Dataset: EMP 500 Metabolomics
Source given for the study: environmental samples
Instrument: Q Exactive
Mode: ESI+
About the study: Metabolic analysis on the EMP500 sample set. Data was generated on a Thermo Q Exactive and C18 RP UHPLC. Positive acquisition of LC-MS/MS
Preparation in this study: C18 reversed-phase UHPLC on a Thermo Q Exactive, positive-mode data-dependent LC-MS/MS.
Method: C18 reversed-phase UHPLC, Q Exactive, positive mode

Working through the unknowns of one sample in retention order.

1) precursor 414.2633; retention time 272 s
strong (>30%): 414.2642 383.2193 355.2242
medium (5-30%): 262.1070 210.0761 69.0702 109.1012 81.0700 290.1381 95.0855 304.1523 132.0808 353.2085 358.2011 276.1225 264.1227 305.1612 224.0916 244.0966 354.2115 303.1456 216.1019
Mass differences fit C4H8 to 358.2011. By mass alone: 109.1012 C8H13+, 81.0700 C6H9+, 69.0702 C5H9+.

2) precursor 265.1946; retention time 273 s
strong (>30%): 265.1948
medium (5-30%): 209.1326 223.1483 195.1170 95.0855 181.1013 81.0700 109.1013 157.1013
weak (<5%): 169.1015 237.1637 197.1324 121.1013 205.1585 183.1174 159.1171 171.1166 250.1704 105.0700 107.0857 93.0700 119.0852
Ion formula probably C20H25+.

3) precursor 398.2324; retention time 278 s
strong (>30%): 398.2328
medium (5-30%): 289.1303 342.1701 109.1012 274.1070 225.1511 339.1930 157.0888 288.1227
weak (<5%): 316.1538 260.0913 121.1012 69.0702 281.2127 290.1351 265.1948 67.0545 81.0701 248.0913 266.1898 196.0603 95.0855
Formula candidates: C24H32NO4+ (score 0.82, explains 91%). Top candidate: [M+H]+ of C24H31NO4. Mass differences fit C4H8 to 342.1701. By mass alone: 121.1012 C9H13+, 109.1012 C8H13+, 69.0702 C5H9+.

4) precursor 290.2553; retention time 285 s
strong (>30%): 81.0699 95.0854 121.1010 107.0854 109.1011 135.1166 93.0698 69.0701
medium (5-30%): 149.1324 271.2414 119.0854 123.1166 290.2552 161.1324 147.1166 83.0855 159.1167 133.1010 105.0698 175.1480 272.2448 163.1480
Likely formula C20H34O2 ([M+H-H2O]+, ion C20H33O+). What was isolated is the M+1 isotope of that ion.

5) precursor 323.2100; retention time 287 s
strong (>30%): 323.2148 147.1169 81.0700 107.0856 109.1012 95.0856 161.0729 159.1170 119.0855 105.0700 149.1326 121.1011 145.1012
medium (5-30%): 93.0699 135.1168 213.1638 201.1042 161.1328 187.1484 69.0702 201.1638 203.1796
By mass alone: 147.1169 C11H15+, 107.0856 C8H11+, 81.0700 C6H9+.

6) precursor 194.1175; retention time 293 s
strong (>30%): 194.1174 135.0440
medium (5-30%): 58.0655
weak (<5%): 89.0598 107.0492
Likely formula C11H16NO2 ([M]+, ion C11H16NO2+).
Candidates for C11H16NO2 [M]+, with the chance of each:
- 0.57 (4-carboxyphenyl)methyl-trimethylazanium, C[N+](C)(C)Cc1ccc(C(=O)O)cc1
- 0.06 (3-carboxyphenyl)methyl-trimethylazanium, C[N+](C)(C)Cc1cccc(C(=O)O)c1
- 0.37 other

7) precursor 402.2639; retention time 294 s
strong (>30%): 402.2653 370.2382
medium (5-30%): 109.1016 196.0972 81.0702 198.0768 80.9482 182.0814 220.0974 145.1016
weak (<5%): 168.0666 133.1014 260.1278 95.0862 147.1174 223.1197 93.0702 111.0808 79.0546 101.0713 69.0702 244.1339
Ion formula probably C24H36NO4+.

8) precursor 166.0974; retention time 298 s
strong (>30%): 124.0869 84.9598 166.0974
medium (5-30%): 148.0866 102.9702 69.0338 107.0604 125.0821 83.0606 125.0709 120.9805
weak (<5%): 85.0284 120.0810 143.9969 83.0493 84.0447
Likely formula C8H11N3O ([M+H]+, ion C8H12N3O+).

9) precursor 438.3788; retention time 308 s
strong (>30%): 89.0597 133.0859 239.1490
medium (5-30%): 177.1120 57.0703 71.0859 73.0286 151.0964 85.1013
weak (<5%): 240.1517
Likely formula C23H48O6 ([M+NH4]+, ion C23H52NO6+). Class: Organooxygen compounds.
Candidates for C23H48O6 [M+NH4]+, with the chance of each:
- 0.20 2-[2-[2-[2-(2-tridecoxyethoxy)ethoxy]ethoxy]ethoxy]ethanol, CCCCCCCCCCCCCOCCOCCOCCOCCOCCO
- 0.11 CCCCCCCCCCCC(C)OCCOCCOCCOCCOCCO (in silico)
- 0.69 other

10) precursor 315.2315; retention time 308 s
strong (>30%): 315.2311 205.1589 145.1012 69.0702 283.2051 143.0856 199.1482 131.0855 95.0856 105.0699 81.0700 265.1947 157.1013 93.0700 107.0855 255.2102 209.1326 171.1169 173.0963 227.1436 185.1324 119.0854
A weak lead: FA 20:5;O methyl ester, C21H32O3, [M+H-H2O]+.

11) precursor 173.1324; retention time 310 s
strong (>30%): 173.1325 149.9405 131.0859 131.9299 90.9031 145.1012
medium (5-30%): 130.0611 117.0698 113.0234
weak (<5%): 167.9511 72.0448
Ion formula probably C13H17+. A better scan would help confirm this.

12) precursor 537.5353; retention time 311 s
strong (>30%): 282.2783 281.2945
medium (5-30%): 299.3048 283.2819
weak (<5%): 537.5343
Tentatively N-[2-(hexadecanoylamino)ethyl]hexadecanamide, CCCCCCCCCCCCCCCC(=O)NCCNC(=O)CCCCCCCCCCCCCCC or a related isomer (C34H68N2O2, [M+H]+).
Candidates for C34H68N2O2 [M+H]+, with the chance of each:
- 0.68 N-[2-(hexadecanoylamino)ethyl]hexadecanamide, CCCCCCCCCCCCCCCC(=O)NCCNC(=O)CCCCCCCCCCCCCCC
- 0.32 other

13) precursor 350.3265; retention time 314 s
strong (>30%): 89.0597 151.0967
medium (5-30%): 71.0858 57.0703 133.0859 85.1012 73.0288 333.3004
Tentatively 2-[2-(2-tridecoxyethoxy)ethoxy]ethanol, CCCCCCCCCCCCCOCCOCCOCCO or a related isomer (C19H40O4, [M+NH4]+).
Candidates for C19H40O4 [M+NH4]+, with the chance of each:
- 0.58 2-[2-(2-tridecoxyethoxy)ethoxy]ethanol, CCCCCCCCCCCCCOCCOCCOCCO
- 0.07 2-[2-[2-(11-methyldodecoxy)ethoxy]ethoxy]ethanol, CC(C)CCCCCCCCCCOCCOCCOCCO
- 0.35 other

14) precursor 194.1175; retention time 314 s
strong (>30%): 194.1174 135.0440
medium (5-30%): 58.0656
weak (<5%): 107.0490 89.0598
Likely formula C11H16NO2 ([M]+, ion C11H16NO2+).
Candidates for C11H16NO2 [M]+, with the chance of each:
- 0.57 (4-carboxyphenyl)methyl-trimethylazanium, C[N+](C)(C)Cc1ccc(C(=O)O)cc1
- 0.06 (3-carboxyphenyl)methyl-trimethylazanium, C[N+](C)(C)Cc1cccc(C(=O)O)c1
- 0.37 other

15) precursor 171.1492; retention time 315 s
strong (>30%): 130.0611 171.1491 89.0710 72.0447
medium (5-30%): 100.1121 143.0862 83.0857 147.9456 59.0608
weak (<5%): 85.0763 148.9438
Likely formula C9H18N2O ([M+H]+, ion C9H19N2O+).
Candidates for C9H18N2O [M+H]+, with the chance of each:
- 0.21 3-amino-N-cyclohexylpropanamide, NCCC(=O)NC1CCCCC1
- 0.05 3-amino-N-(1-methylcyclopentyl)propanamide, CC1(NC(=O)CCN)CCCC1
- 0.03 2-amino-N-cyclohexylpropanamide, CC(N)C(=O)NC1CCCCC1
- 0.03 3-Cyclohexyl-1,1-dimethylurea, CN(C)C(=O)NC1CCCCC1
- 0.68 other

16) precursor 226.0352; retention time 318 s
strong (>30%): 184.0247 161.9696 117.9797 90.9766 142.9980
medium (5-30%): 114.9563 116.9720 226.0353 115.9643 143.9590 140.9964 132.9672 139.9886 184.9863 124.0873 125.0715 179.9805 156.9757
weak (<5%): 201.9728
Likely inorganic or metal-containing ion. A better scan would help confirm this.

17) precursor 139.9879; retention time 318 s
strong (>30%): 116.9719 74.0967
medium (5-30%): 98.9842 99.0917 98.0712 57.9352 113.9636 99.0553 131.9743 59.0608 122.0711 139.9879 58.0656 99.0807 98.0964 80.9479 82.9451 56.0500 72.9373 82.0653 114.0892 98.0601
Likely inorganic or metal-containing ion. A better scan would help confirm this.

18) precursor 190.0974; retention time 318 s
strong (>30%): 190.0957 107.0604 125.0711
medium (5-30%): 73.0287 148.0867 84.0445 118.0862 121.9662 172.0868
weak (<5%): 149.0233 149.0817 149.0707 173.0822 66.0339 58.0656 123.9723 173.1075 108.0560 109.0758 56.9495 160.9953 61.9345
Mass differences fit H2O to 172.0868, C2H2O to 148.0867. By mass alone: 148.0867 C8H10N3+, 107.0604 C6H7N2+, 84.0445 C4H6NO+.

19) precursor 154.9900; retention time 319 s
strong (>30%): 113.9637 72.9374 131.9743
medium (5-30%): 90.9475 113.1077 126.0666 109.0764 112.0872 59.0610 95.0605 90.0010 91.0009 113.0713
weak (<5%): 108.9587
Likely inorganic or metal-containing ion.

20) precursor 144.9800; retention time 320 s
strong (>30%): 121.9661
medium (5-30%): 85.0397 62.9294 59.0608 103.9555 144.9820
Likely inorganic or metal-containing ion. A better scan would help confirm this.

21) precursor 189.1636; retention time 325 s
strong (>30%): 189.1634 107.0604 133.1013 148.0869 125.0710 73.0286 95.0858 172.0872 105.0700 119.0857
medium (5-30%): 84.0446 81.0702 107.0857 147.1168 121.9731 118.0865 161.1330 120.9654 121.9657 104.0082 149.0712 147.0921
Ion formula C14H21+; adduct and structure open.

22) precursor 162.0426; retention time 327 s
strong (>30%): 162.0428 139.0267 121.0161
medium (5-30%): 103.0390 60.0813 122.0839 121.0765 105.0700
Probably not a sample metabolite as such: calcium adduct ion, CaC2H10N4O2+.
